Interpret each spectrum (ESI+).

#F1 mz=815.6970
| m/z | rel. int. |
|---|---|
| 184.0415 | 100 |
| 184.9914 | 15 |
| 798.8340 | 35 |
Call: Composition C47H96N2O6P+; not identified further. A better scan would help confirm this. Some main peaks are unassigned, so the spectrum may be mixed. It comes off at 64.8 min.

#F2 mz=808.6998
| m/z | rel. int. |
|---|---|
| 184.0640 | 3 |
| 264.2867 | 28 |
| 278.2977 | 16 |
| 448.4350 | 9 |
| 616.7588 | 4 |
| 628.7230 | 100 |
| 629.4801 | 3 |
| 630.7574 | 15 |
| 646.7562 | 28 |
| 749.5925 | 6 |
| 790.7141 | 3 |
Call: Ion formula probably C49H94NO7+. A better scan would help confirm this. Some main peaks are unassigned, so the spectrum may be mixed. It comes off at 64.9 min.

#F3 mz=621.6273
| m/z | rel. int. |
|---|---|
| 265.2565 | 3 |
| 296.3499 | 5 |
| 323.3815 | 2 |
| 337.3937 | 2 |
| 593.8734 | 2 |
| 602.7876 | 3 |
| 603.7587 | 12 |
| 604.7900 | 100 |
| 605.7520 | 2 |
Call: Reads as inorganic or metal-containing ion. A better scan would help confirm this. It comes off at 64.9 min.

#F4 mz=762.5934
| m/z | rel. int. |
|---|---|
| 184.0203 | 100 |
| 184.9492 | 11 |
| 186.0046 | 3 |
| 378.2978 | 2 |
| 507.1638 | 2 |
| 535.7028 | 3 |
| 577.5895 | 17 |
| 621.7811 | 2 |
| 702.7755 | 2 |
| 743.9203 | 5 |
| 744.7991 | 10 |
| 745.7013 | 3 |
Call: Ion formula probably C42H85NO8P+. A better scan would help confirm this. It comes off at 65.0 min.

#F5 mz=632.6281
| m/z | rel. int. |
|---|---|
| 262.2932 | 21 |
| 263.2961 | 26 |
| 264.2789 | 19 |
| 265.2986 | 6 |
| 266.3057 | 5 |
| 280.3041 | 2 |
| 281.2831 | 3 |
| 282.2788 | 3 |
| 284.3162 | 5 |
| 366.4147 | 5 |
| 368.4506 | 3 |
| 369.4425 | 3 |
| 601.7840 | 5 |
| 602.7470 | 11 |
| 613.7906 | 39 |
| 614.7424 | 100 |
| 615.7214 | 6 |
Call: Ion formula probably C42H82NO2+. A better scan would help confirm this. It comes off at 65.0 min.

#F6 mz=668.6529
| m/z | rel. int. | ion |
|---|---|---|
| 93.0698 | 3 |  |
| 95.0854 | 13 | C7H11+ |
| 97.1010 | 6 | C7H13+ |
| 107.0852 | 2 |  |
| 109.1009 | 9 | C8H13+ |
| 111.1165 | 3 |  |
| 121.1008 | 4 |  |
| 123.1165 | 4 | C9H15+ |
| 135.1164 | 3 |  |
| 137.1321 | 2 |  |
| 252.2677 | 11 | C17H34N+ |
| 254.2835 | 3 |  |
| 264.2678 | 79 | C18H34N+ |
| 265.2518 | 24 | C18H33O+ |
| 270.2782 | 9 | C17H36NO+ |
| 282.2783 | 100 | C18H36NO+ |
| 283.2625 | 6 | C18H35O2+ |
| 300.2886 | 79 | C18H38NO2+ |
| 311.2933 | 11 | C20H39O2+ |
| 312.2969 | 3 |  |
| 318.2993 | 20 | C18H40NO3+ |
| 324.3612 | 8 | C22H46N+ |
| 352.3923 | 4 |  |
| 368.3877 | 33 | C24H50NO+ |
| 392.3882 | 2 |  |
| 482.4916 | 4 |  |
| 496.5081 | 5 | C32H66NO2+ |
| 510.5226 | 6 | C33H68NO2+ |
| 524.5374 | 7 | C34H70NO2+ |
| 538.5535 | 7 | C35H72NO2+ |
| 552.5690 | 7 | C36H74NO2+ |
| 566.5852 | 5 | C37H76NO2+ |
| 580.6024 | 2 |  |
| 614.6210 | 2 |  |
| 632.6307 | 19 | C42H82NO2+ (loss of 2 H2O) |
| 650.6398 | 24 | C42H84NO3+ (loss of H2O) |
Call: Tentatively the lipid Cer 42:0;O3 (C42H85NO4, [M+H]+). It comes off at 65.0 min.

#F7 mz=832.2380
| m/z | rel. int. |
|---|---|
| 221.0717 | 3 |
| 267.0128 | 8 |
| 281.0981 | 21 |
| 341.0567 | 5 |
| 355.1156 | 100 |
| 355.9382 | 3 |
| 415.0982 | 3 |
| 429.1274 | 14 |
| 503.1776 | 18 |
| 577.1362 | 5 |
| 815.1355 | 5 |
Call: Reads as siloxane background ion. A better scan would help confirm this. It comes off at 65.1 min.

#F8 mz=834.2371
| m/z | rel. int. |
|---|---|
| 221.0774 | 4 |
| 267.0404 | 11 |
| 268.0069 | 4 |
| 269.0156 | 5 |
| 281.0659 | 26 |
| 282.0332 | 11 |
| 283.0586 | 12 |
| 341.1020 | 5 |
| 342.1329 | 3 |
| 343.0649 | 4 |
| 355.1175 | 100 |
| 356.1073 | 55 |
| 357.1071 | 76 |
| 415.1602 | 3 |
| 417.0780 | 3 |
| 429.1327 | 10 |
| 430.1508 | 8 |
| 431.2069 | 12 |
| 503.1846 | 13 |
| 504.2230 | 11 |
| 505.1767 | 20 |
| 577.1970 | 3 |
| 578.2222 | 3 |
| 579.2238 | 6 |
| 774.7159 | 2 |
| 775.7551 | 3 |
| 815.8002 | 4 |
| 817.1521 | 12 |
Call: Reads as siloxane background ion. A better scan would help confirm this. It comes off at 65.1 min.

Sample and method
Source: Homo sapiens
Acquired on: LTQ Orbitrap Velos
Preparation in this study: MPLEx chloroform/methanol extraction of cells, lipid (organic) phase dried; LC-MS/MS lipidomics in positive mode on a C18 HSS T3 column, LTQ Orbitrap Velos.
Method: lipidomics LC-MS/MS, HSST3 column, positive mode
Treatment: mock infection (control)
Time: 36 h
Material: primary lung fibroblasts
Data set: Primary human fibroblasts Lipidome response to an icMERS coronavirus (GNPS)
